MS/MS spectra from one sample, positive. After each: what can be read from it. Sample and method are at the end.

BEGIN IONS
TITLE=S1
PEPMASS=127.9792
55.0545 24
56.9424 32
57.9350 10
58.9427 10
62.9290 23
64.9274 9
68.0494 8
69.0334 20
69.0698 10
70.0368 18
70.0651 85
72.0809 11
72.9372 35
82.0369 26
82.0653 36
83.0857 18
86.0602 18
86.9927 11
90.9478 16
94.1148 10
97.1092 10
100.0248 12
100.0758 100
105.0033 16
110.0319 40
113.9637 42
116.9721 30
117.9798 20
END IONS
No confident formula. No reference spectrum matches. The spectrum may be mixed. Elutes at 396 s. Collision energy 60.

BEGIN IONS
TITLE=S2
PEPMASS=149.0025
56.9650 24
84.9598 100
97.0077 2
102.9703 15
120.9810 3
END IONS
Likely inorganic or metal-containing ion. Estimated probability 0.80. The spectrum may be mixed. Elutes at 395 s. Collision energy 60.

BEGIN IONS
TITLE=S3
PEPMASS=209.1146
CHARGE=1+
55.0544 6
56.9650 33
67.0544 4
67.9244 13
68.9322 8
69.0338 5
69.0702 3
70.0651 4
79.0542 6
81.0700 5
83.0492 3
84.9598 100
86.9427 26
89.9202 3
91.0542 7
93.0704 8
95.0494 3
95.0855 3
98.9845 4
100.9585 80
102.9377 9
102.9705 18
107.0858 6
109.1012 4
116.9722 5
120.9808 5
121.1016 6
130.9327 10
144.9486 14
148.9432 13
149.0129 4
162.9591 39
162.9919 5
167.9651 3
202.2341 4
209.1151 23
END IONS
Best ion formula, uncertain: C10H18NaO3+. Some main peaks are unassigned, so the spectrum may be mixed. Elutes at 396 s. Collision energy 60.

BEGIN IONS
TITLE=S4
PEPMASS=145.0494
53.0388 7 C4H5+ (C2H4O4 lost)
55.0181 18 C3H3O+ (C3H6O3 lost)
55.0545 4
56.9649 16
57.0336 13 C3H5O+ (C3H4O3 lost)
61.0286 5 C2H5O2+ (C4H4O2 lost)
62.9292 100
67.0541 5 C5H7+ (CH2O4 lost)
67.9243 14
68.9321 3
69.0336 62 C4H5O+ (C2H4O3 lost)
71.0128 6 C3H3O2+ (C3H6O2 lost)
71.0491 31 C4H7O+ (C2H2O3 lost)
72.0445 4
80.9314 4
81.0336 9 C5H5O+ (CH2O2 + H2O lost)
81.0696 3
82.9470 4
83.0128 6 C4H3O2+ (C2H6O2 lost)
84.9597 40
85.0285 66 C4H5O2+ (C2H4O2 lost)
85.0648 8
86.9428 15
97.0286 20 C5H5O2+ (CH4O2 lost)
99.0442 74 C5H7O2+ (CH2O2 lost)
100.0755 4
100.9585 20
102.9377 9
102.9705 7
103.9557 4
109.0288 5 C6H5O2+ (2 H2O lost)
121.9662 99
127.0389 23 C6H7O3+ (H2O lost)
130.9334 5
135.9821 4
145.0504 14 C6H9O4+ (precursor)
END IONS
The ion is C6H9O4+. Estimated probability 1.00. The spectrum may be mixed. Elutes at 398 s. Collision energy 60.

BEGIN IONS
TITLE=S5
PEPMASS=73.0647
53.0388 7
55.0545 100 C4H7+ (H2O lost)
58.0415 8
73.0649 70 C4H9O+ (precursor)
END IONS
Ion C4H9O+, likely [M+H]+ of C4H8O; structure open. Likely class: Organooxygen compounds. Estimated probability 0.95. Elutes at 392 s. Collision energy 60.
Ranked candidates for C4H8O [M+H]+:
- 29% Butanone, CCC(C)=O
- 11% 2-methylpropanal, CC(C)C=O
- 60% none of these

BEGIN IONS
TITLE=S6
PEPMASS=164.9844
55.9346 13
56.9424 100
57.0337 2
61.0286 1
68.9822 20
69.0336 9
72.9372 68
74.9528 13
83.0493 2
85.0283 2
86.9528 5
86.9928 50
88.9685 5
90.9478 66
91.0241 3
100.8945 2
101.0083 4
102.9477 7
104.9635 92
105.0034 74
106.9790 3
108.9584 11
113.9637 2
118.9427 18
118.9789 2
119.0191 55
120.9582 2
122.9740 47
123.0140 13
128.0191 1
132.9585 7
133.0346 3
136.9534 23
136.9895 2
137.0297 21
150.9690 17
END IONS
Likely inorganic or metal-containing ion. Estimated probability 0.80. Elutes at 395 s. Collision energy 60.

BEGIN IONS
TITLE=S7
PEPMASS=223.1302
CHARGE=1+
56.9649 64
58.0651 10
67.0541 22 C5H7+
79.0544 13 C6H7+
91.0540 22 C7H7+
95.0854 14 C7H11+
105.0700 17 C8H9+
123.0807 100 C8H11O+
154.0506 13
158.8226 19
163.0274 27
165.0913 24
223.1316 82 C11H20NaO3+ (precursor)
END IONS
Best ion formula, uncertain: C11H20NaO3+. This scan alone may not settle the call. Estimated probability 0.75. Elutes at 401 s. Collision energy 60.

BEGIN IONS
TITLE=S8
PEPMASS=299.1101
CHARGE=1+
55.0543 2 C4H7+
56.9651 3
57.0699 2 C4H9+
67.0543 3 C5H7+
81.0700 4 C6H9+
84.9599 3
98.9759 4
117.1575 3
127.1464 3
129.0527 8 C4H10NaO3+
194.7952 3
209.8291 3
211.0582 13 C8H12NaO5+ (C4H8O2 lost)
225.0733 6 C9H14NaO5+ (C3H6O2 lost)
271.0790 4 C10H16NaO7+ (C2H4 lost)
299.1112 100 C12H20NaO7+ (precursor)
END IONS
Tentatively Triethyl citrate, CCOC(=O)CC(O)(CC(=O)OCC)C(=O)OCC or a related isomer (C12H20O7, [M+Na]+). Estimated probability 0.55. Elutes at 399 s. Collision energy 60.
Ranked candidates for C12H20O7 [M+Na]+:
- 33% Triethyl citrate, CCOC(=O)CC(O)(CC(=O)OCC)C(=O)OCC
- 67% none of these

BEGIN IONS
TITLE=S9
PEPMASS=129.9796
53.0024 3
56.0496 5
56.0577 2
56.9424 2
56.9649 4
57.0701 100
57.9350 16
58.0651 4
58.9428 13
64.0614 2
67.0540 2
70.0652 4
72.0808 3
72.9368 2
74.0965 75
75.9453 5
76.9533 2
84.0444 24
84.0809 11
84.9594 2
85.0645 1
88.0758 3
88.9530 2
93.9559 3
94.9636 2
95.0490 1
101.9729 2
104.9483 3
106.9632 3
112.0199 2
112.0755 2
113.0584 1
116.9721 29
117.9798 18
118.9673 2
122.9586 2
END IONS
No confident formula. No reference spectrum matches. The spectrum may be mixed. Elutes at 392 s. Collision energy 60.

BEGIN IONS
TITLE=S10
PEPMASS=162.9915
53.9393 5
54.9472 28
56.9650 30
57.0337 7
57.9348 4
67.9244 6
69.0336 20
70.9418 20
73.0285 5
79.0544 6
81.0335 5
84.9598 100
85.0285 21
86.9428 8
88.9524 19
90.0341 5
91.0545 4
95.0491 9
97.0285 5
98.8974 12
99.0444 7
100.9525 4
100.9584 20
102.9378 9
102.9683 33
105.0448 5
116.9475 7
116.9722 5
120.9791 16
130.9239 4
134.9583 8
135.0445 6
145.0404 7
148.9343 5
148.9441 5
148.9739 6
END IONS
Likely inorganic or metal-containing ion. Estimated probability 0.80. The spectrum may be mixed. Elutes at 391 s. Collision energy 60.

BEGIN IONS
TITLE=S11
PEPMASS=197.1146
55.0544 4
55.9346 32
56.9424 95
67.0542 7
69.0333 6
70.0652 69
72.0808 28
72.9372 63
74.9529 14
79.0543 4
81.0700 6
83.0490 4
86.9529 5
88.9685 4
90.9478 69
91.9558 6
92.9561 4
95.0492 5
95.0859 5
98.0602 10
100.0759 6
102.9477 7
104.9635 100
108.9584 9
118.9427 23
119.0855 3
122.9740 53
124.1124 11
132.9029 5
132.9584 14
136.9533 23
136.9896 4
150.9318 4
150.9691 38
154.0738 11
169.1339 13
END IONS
No confident formula. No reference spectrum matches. Elutes at 400 s. Collision energy 60.

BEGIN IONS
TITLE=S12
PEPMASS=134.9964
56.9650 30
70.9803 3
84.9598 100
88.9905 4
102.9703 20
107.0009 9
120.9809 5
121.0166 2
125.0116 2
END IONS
Probably not a sample metabolite as such: calcium adduct ion, CaC2H7O4+. Estimated probability 0.78. Elutes at 397 s. Collision energy 60.

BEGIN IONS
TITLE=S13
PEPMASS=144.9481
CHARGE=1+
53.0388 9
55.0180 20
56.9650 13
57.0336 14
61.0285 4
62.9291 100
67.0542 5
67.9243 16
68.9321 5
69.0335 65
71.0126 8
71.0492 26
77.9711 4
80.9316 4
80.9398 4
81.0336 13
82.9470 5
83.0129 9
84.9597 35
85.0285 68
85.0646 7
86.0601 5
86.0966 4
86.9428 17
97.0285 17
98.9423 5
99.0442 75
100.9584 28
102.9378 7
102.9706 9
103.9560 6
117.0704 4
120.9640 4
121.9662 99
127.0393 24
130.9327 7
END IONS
Likely inorganic or metal-containing ion. This scan alone may not settle the call. Estimated probability 0.78. The spectrum may be mixed. Elutes at 400 s. Collision energy 60.

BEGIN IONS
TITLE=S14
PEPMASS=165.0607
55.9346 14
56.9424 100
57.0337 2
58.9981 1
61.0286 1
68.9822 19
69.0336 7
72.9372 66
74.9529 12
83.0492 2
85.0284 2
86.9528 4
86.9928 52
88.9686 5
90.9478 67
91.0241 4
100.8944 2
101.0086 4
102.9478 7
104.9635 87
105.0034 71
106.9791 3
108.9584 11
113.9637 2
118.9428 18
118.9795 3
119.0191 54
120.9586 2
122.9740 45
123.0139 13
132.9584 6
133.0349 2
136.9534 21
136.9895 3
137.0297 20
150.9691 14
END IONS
Probably not a sample metabolite as such: magnesium adduct ion, MgC4H13O5+. This scan alone may not settle the call. Estimated probability 0.81. The spectrum may be mixed. Elutes at 394 s. Collision energy 60.

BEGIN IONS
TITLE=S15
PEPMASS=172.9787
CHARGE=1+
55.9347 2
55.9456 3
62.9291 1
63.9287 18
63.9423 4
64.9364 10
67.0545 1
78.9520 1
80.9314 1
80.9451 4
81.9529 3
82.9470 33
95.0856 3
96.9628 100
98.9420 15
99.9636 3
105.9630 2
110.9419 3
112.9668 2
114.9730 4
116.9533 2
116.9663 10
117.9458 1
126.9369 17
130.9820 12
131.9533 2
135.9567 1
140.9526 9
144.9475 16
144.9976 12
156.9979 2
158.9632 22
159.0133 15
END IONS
Likely inorganic or metal-containing ion. Estimated probability 0.80. Elutes at 393 s. Collision energy 60.

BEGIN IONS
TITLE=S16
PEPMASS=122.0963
53.0387 1 C4H5+ (C4H7N lost)
56.0495 1 C3H6N+ (C5H6 lost)
57.0335 1
57.9350 8
62.9290 3
77.0389 1 C6H5+ (C2H7N lost)
79.0543 7 C6H7+ (C2H5N lost)
81.0699 2 C6H9+ (C2H3N lost)
91.0544 1 C7H7+ (CH5N lost)
93.0574 1 C6H7N+•
94.0653 2 C6H8N+ (C2H4 lost)
95.0490 1
105.0338 1
105.0447 2
106.0653 2 C7H8N+ (CH4 lost)
107.0730 5 C7H9N+•
107.9718 3
122.0965 100 C8H12N+ (precursor)
END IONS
Ion C8H12N+, likely [M+H]+ of C8H11N; structure open. Likely class: Pyridines and derivatives. Estimated probability 0.78. Elutes at 390 s. Collision energy 60.
Ranked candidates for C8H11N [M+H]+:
- 43% 2,4,6-Trimethylpyridine, Cc1cc(C)nc(C)c1
- 4% 2,3,6-trimethylpyridine, Cc1ccc(C)c(C)n1
- 53% none of these

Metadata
Mass spectrometer: Thermo Q Exactive Orbitrap
Preparation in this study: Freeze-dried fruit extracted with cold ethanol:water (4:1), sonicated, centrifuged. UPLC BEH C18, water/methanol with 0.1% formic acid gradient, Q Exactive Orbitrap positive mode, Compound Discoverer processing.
Material: cytokinin standard mix
Run type: standard
Method: positive mode, data-dependent top5 MS2
Sample: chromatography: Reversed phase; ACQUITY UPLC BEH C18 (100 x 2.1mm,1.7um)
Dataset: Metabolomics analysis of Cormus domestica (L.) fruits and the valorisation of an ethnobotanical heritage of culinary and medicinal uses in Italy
